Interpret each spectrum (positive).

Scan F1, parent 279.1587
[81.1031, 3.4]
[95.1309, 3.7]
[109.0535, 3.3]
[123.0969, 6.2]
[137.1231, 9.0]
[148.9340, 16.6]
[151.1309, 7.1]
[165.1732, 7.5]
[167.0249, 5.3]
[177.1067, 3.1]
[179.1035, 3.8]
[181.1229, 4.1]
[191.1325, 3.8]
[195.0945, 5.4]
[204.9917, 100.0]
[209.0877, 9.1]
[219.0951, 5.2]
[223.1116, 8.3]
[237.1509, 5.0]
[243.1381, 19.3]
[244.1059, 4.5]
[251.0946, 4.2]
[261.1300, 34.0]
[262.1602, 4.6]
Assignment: Ion formula C16H23O4+; adduct and structure open. This scan alone may not settle the call. Much of the strong signal is not assigned to this ion. Retention 579 s.

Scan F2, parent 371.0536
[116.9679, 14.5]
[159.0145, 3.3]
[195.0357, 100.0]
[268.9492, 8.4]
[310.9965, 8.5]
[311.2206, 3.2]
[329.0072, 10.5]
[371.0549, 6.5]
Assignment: Reads as metal adduct ion. (p = 0.78). Retention 583 s.

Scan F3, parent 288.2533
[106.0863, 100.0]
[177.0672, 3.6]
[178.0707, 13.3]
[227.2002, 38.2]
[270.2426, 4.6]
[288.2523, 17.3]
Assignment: [M+H]+ of C16H33NO3; probably Lauryl diethanolamide, CCCCCCCCCCCC(=O)N(CCO)CCO or a near isomer. (p = 0.83). Retention 600 s.
Possible structures for C16H33NO3 [M+H]+ (probability): Lauryl diethanolamide, CCCCCCCCCCCC(=O)N(CCO)CCO: 0.43; not listed: 0.57

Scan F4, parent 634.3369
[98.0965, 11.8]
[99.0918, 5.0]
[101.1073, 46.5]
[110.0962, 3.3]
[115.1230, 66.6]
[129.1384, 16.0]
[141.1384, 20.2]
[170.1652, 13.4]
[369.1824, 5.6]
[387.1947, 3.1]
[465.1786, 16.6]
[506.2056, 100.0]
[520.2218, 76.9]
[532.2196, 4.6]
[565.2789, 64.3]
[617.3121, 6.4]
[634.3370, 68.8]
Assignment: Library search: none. Candidate ion formulas, none certain: C38H44N5O4+ 0.14. By mass alone: 141.1384 C8H17N2+, 129.1384 C7H17N2+, 115.1230 C6H15N2+, 101.1073 C5H13N2+, 99.0918 C5H11N2+, 98.0965 C6H12N+. Retention 617 s.

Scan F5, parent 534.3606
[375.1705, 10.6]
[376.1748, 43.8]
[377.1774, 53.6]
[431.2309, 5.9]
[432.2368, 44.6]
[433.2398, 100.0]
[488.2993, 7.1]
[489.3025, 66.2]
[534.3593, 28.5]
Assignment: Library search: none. Candidate ion formulas, none certain: C31H52NO4S+ 0.17. Neutral losses: C2H7N to 489.3025. Retention 625 s.

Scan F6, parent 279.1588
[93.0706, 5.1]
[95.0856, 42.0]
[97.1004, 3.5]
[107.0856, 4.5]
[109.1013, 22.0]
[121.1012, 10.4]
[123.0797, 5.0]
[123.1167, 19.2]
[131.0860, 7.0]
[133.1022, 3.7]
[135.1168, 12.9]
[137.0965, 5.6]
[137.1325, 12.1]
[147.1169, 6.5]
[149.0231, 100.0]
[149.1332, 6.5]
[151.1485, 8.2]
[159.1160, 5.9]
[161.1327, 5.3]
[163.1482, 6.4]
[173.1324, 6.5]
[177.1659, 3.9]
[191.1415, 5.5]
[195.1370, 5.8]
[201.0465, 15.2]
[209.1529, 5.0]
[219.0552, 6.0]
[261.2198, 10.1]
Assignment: Main product ions: 149.0231 C8H5O3+, 123.1167 C9H15+, 109.1013 C8H13+, 95.0856 C7H11+. Likely formula C16H22O4 ([M+H]+, ion C16H23O4+). (p = 0.96). Retention 661 s.
Possible structures for C16H22O4 [M+H]+ (probability): Dibutyl phthalate, CCCCOC(=O)c1ccccc1C(=O)OCCCC: 0.30; Diisobutyl phthalate, CC(C)COC(=O)c1ccccc1C(=O)OCC(C)C: 0.10; MEHP, CCCCC(CC)COC(=O)c1ccccc1C(=O)O: 0.04; not listed: 0.56

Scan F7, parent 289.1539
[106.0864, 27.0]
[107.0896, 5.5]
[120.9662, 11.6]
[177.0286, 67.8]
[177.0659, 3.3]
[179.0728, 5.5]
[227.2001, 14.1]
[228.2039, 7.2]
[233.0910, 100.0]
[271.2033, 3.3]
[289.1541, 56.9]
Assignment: Likely formula C12H27O4P ([M+Na]+, ion C12H27NaO4P+). (p = 0.89). Retention 724 s.
Possible structures for C12H27O4P [M+Na]+ (probability): Triisobutyl phosphate, CC(C)COP(=O)(OCC(C)C)OCC(C)C: 0.26; Tributyl phosphate, CCCCOP(=O)(OCCCC)OCCCC: 0.25; not listed: 0.49

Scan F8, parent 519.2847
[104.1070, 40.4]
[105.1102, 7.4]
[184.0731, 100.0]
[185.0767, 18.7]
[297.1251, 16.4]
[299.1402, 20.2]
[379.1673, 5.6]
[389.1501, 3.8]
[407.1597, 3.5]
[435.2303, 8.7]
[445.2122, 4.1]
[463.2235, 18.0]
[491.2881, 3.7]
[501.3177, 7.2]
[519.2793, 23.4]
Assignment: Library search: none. No formula scored well. Neutral losses: C4H8 to 463.2235. By mass alone: 104.1070 C5H14NO+. Often a marker: 104.1070 (choline); isomers are possible. Retention 757 s.

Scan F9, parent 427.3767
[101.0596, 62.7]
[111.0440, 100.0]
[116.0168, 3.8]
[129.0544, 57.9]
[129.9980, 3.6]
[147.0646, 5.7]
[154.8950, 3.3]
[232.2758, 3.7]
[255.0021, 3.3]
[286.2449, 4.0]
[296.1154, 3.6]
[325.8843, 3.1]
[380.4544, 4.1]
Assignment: Likely formula C26H50O4 ([M+H]+, ion C26H51O4+). Likely class: Fatty Acyls. (p = 0.99). Retention 760 s.
Possible structures for C26H50O4 [M+H]+ (probability): bis(8-methylnonyl) hexanedioate, CC(C)CCCCCCCOC(=O)CCCCC(=O)OCCCCCCCC(C)C: 0.21; didecyl hexanedioate, CCCCCCCCCCOC(=O)CCCCC(=O)OCCCCCCCCCC: 0.08; bis(5-methyl-2-propan-2-ylhexyl) hexanedioate, CC(C)CCC(COC(=O)CCCCC(=O)OCC(CCC(C)C)C(C)C)C(C)C: 0.03; not listed: 0.68

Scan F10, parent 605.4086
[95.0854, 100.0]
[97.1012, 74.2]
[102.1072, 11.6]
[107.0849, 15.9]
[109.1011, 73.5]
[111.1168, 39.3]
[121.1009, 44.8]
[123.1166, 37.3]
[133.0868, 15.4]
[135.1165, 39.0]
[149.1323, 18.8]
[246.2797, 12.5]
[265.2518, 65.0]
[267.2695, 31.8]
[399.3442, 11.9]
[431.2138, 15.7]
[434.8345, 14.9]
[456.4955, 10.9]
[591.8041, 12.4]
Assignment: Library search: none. No formula scored well. By mass alone: 149.1323 C11H17+, 135.1165 C10H15+, 123.1166 C9H15+, 121.1009 C9H13+, 111.1168 C8H15+, 109.1011 C8H13+, 97.1012 C7H13+, 95.0854 C7H11+. Retention 770 s.

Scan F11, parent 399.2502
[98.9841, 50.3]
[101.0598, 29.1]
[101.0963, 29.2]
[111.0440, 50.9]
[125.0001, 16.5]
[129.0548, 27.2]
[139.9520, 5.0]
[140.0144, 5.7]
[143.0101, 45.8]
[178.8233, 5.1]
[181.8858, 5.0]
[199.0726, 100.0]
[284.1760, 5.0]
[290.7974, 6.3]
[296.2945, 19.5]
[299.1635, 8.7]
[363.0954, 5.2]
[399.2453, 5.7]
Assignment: Assigned ions: 199.0726 C6H16O5P+, 111.0440 C6H7O2+. [M+H]+ of C18H39O7P; probably Tri(butoxyethyl)phosphate, CCCCOCCOP(=O)(OCCOCCCC)OCCOCCCC or a near isomer. (p = 0.85). Retention 781 s.
Possible structures for C18H39O7P [M+H]+ (probability): Tri(butoxyethyl)phosphate, CCCCOCCOP(=O)(OCCOCCCC)OCCOCCCC: 0.43; not listed: 0.57

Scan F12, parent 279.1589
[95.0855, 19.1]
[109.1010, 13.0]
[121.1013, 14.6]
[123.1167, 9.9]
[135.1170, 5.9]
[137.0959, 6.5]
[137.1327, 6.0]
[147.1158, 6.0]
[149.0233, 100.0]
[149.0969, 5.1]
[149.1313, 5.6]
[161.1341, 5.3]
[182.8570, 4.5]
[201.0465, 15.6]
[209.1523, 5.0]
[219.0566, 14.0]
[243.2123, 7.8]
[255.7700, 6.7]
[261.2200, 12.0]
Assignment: Likely formula C16H22O4 ([M+H]+, ion C16H23O4+). (p = 0.87). Retention 798 s.
Possible structures for C16H22O4 [M+H]+ (probability): Dibutyl phthalate, CCCCOC(=O)c1ccccc1C(=O)OCCCC: 0.11; Diisobutyl phthalate, CC(C)COC(=O)c1ccccc1C(=O)OCC(C)C: 0.04; not listed: 0.85

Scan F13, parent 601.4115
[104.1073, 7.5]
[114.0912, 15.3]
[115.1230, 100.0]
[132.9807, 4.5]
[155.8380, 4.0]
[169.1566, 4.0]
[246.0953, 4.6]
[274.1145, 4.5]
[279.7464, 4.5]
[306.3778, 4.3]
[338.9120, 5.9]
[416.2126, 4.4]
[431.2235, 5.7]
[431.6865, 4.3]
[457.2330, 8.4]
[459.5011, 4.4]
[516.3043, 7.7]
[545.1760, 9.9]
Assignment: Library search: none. No formula scored well. By mass alone: 115.1230 C6H15N2+, 114.0912 C6H12NO+, 104.1073 C5H14NO+. Retention 834 s.

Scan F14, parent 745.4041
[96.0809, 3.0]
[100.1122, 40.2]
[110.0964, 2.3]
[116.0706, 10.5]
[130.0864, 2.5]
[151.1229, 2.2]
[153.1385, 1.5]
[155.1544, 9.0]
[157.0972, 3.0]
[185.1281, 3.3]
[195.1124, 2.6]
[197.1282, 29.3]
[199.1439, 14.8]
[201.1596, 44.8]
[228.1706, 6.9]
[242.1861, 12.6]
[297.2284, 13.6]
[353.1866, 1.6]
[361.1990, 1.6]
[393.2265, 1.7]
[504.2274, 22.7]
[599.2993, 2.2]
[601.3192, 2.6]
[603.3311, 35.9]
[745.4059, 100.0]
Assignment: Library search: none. No formula scored well. By mass alone: 157.0972 C7H13N2O2+, 155.1544 C9H19N2+, 151.1229 C9H15N2+, 130.0864 C6H12NO2+, 116.0706 C5H10NO2+, 110.0964 C7H12N+, 100.1122 C6H14N+, 96.0809 C6H10N+. Retention 854 s.

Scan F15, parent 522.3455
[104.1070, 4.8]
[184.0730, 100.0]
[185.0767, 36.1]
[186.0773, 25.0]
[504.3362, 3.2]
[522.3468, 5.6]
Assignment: A weak lead: LPC 18:2, C26H50NO7P, [M+H]+. What was isolated is the M+2 isotope of that ion. (p = 0.54). Retention 877 s.

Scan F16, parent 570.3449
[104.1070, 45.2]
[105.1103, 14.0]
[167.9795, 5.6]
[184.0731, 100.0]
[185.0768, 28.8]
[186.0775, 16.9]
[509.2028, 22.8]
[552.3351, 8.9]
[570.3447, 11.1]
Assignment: A weak lead: LPC 22:6, C30H50NO7P, [M+H]+. What was isolated is the M+2 isotope of that ion. (p = 0.62). Retention 882 s.

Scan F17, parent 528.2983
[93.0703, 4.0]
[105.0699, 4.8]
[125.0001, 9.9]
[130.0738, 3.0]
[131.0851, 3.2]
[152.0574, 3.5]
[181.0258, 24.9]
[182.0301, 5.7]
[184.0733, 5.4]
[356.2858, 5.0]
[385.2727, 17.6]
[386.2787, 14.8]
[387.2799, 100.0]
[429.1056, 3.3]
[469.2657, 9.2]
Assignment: Tentative composition C27H45NO7P+. What was isolated is the M+2 isotope of that ion. (p = 0.60). Retention 898 s.

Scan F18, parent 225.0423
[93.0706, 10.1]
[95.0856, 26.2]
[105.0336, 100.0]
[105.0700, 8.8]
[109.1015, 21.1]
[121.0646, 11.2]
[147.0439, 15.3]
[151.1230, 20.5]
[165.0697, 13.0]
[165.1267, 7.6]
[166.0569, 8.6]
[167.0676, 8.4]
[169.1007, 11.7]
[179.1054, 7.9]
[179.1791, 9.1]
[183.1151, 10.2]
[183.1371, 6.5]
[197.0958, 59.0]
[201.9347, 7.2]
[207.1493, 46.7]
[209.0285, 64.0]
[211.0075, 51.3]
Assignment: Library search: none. No formula scored well. By mass alone: 121.0646 C8H9O+, 105.0700 C8H9+, 93.0706 C7H9+. Retention 912 s.

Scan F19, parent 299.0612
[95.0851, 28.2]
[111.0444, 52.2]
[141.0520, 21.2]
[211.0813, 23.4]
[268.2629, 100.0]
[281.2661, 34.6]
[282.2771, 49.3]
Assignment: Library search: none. No formula scored well. By mass alone: 95.0851 C7H11+. Retention 913 s.

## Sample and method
Organism or sample type: Mus musculus
Mass spectrometer: LTQ Orbitrap Velos Pro
Preparation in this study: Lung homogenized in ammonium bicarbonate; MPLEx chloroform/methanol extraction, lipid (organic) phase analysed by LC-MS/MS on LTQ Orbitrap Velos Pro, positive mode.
Sample: time: 7 days; material: lung; method: lipidomics LC-MS/MS positive mode, LTQ Orbitrap Velos Pro
Dataset: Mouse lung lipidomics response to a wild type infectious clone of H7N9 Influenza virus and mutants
Keywords: omics, lipidomics, H7N9
